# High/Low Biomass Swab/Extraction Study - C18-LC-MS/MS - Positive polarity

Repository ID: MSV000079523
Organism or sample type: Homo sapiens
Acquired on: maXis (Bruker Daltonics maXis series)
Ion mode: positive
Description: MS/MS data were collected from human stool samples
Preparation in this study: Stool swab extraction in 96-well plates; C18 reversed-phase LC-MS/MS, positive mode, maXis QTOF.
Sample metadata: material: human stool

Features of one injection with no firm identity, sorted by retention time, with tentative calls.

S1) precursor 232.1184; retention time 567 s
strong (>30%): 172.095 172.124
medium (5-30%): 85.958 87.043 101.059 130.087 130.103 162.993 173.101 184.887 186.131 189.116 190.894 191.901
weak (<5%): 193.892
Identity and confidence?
Best ion formula, uncertain: C10H18NO5+. Another ion of the same compound would help confirm this. Much of the strong signal is not assigned to this ion.

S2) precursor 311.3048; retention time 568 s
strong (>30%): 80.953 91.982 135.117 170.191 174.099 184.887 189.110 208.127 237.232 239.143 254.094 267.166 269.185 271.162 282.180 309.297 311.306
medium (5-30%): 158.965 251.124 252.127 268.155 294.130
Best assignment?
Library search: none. Formula: undetermined. Small ions: 170.191 C11H24N+.

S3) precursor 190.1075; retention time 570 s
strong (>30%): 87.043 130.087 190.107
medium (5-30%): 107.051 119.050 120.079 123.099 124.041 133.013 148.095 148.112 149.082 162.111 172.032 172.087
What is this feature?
Best ion formula, uncertain: C8H16NO4+.
Fragment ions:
  m/z 87.043 C4H7O2+
  m/z 119.050 C8H7O+ (loss of H9NO3)
  m/z 130.087 C6H12NO2+ (loss of C2H4O2)
  m/z 149.082 C6H13O4+ (loss of C2H3N)
  m/z 162.111 C7H16NO3+ (loss of CO)
  m/z 190.107 C8H16NO4+ (precursor)

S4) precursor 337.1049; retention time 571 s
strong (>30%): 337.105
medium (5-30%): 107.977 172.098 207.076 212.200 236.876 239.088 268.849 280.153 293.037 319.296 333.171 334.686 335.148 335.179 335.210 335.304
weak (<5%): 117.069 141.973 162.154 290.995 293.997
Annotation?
Best ion formula, uncertain: C18H18NaO5+. Another ion of the same compound would help confirm this.

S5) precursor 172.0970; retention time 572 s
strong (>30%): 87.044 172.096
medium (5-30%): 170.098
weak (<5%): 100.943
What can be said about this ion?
Best ion formula, uncertain: C8H14NO3+.
Fragment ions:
  m/z 87.044 C4H7O2+ (loss of C4H7NO)
  m/z 172.096 C8H14NO3+ (precursor)

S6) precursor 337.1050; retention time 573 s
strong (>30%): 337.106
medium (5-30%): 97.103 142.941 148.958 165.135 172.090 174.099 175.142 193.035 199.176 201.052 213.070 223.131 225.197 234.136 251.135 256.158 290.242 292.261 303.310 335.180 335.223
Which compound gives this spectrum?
Best ion formula, uncertain: C18H18NaO5+. Another ion of the same compound would help confirm this.

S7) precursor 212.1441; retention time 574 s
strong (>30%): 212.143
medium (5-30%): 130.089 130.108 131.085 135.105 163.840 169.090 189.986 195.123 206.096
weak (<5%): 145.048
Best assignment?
Best ion formula, uncertain: C15H18N+. This scan alone may not settle the call.

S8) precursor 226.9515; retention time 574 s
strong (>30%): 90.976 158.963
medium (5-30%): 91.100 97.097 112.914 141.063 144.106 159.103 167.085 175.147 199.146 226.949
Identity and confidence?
Reads as inorganic or metal-containing ion. This scan alone may not settle the call.

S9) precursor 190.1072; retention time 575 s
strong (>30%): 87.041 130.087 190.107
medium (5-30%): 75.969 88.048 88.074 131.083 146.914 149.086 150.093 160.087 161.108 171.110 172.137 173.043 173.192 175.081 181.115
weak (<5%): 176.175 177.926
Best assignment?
Best ion formula, uncertain: C8H16NO4+.

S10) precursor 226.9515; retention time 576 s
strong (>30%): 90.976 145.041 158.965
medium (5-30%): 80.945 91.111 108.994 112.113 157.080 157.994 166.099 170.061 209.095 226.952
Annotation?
Reads as inorganic or metal-containing ion. This scan alone may not settle the call.

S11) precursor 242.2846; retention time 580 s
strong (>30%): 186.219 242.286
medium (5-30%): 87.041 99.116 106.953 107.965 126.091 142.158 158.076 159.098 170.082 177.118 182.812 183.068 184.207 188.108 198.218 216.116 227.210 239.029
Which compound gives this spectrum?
Best ion formula, uncertain: C16H36N+.

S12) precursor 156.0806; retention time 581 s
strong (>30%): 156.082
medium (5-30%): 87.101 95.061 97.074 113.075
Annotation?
Best ion formula, uncertain: C11H10N+. This scan alone may not settle the call.

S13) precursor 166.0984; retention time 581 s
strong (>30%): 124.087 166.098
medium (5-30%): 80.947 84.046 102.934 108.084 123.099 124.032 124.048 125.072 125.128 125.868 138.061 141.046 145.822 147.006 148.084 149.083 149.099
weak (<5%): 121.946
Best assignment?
Best ion formula, uncertain: C8H12N3O+. This scan alone may not settle the call.

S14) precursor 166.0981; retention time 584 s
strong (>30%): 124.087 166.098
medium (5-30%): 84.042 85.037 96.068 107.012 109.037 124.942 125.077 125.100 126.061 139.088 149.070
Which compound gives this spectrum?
Ion C8H12N3O+, likely [M+H]+ of C8H11N3O; structure open. This scan alone may not settle the call.
Fragment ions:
  m/z 124.087 C6H10N3+ (loss of C2H2O)
  m/z 149.070 C8H9N2O+ (loss of NH3)
  m/z 166.098 C8H12N3O+ (precursor)
Possible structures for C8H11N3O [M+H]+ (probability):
  0.25 N-(4,6-dimethylpyrimidin-2-yl)acetamide, CC(=O)Nc1nc(C)cc(C)n1
  0.04 N-(2,4-diaminophenyl)acetamide, CC(=O)Nc1ccc(N)cc1N
  0.71 something else

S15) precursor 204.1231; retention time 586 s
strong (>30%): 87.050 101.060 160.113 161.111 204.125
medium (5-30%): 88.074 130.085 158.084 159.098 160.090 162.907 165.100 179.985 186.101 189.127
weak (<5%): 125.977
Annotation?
Best ion formula, uncertain: C9H18NO4+. This scan alone may not settle the call.

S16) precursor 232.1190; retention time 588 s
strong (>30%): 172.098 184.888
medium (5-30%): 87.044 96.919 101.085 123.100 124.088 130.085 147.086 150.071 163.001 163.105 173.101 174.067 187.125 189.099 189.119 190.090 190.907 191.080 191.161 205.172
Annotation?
[M+H]+ of C10H17NO5; best candidate, uncertain: 2-[acetyl(2-acetyloxyethyl)amino]ethyl acetate, CC(=O)OCCN(CCOC(C)=O)C(C)=O. Likely class: Carboxylic acids and derivatives. Another ion of the same compound would help confirm this.
Fragment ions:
  m/z 87.044 C4H7O2+
  m/z 130.085 C6H12NO2+
  m/z 172.098 C8H14NO3+ (loss of C2H4O2)

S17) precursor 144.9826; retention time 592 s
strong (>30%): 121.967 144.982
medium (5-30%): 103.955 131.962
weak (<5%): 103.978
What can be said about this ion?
Reads as inorganic or metal-containing ion.

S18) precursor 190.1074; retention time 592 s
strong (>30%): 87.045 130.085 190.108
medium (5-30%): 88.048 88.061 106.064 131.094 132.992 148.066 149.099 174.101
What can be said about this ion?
Best ion formula, uncertain: C8H16NO4+.
Fragment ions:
  m/z 87.045 C4H7O2+
  m/z 106.064 C7H8N+ (loss of CH8O4)
  m/z 130.085 C6H12NO2+ (loss of C2H4O2)
  m/z 190.108 C8H16NO4+ (precursor)

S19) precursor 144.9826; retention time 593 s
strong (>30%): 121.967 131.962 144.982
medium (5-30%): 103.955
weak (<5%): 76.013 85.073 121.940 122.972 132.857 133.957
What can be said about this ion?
Reads as iron adduct ion (FeC3H7NO2+). This scan alone may not settle the call.

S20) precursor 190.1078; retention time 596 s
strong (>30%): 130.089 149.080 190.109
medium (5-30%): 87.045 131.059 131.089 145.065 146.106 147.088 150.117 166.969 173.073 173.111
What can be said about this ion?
Best ion formula, uncertain: C8H16NO4+. This scan alone may not settle the call.

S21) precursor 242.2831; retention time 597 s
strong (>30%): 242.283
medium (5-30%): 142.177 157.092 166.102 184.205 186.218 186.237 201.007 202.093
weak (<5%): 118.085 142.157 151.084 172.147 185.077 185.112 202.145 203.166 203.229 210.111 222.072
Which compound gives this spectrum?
Best ion formula, uncertain: C16H36N+. This scan alone may not settle the call.

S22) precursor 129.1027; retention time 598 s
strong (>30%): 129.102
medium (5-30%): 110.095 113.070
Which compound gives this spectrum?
Composition C6H13N2O+; not identified further. This scan alone may not settle the call.

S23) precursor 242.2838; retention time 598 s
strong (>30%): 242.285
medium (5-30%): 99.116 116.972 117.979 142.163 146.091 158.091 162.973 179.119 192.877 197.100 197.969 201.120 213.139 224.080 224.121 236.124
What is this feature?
Best ion formula, uncertain: C16H36N+. This scan alone may not settle the call.
